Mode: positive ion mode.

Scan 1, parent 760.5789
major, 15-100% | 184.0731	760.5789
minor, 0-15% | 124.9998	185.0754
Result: Ion C42H83NO8P+, likely [M+H]+ of C42H82NO8P; structure open. Likely class: Glycerophospholipids. This scan alone may not settle the call. (p = 0.87). Observed at 13.9 min.

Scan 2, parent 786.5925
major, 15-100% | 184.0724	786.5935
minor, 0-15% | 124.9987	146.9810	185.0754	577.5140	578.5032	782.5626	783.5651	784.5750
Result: Tentative composition C44H85NO8P+. Likely class: Glycerophospholipids. This scan alone may not settle the call. (p = 0.88). Observed at 13.9 min.

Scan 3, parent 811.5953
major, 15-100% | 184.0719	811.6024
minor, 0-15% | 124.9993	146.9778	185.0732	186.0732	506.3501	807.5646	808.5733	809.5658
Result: Tentative composition C45H84N2O8P+. Another ion of the same compound would help confirm this. (p = 0.71). Observed at 13.9 min.

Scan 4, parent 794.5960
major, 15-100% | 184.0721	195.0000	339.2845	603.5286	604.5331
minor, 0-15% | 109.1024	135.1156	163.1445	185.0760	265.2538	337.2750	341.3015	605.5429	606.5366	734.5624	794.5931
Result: Tentatively the lipid PC O-36:2 (C44H86NO7P, [M+Na]+). Another ion of the same compound would help confirm this. (p = 0.57). Observed at 14.1 min.
Annotated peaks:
265.2538 C18H33O+
109.1024 C8H13+

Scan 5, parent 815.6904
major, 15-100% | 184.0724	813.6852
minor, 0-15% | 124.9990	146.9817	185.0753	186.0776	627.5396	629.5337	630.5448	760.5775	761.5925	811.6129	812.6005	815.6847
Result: Tentatively the lipid SM 42:2;O2 (C47H93N2O6P, [M+H]+). The selected precursor is its M+2 isotope peak. (p = 0.69). Observed at 14.2 min.

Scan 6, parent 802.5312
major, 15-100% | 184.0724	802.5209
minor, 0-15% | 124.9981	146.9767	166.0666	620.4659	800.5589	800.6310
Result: Tentative composition C44H78NNaO8P+. Likely class: Glycerophospholipids. (p = 0.87). Observed at 14.2 min.
Annotated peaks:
166.0666 C12H8N+

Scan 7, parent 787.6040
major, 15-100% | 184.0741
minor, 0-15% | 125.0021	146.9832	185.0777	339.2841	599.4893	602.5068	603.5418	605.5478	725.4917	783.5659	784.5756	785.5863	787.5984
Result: Composition C44H85NO8P+; not identified further. Likely class: Glycerophospholipids. The selected precursor is its M+1 isotope peak. (p = 0.92). Observed at 14.3 min.

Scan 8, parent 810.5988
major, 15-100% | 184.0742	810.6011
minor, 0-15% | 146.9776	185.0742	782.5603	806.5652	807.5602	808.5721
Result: Ion C46H85NO8P+, likely [M+H]+ of C46H84NO8P; structure open. Likely class: Glycerophospholipids. This scan alone may not settle the call. (p = 0.84). Observed at 15.3 min.

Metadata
Organism or sample type: Homo sapiens
MS platform: maXis
Extract: ethyl acetate:methanol:water 2:2:1
Clinical group: cystic fibrosis
Material: lung tissue
Project: Cystic Fibrosis Human lung tissue
Accession: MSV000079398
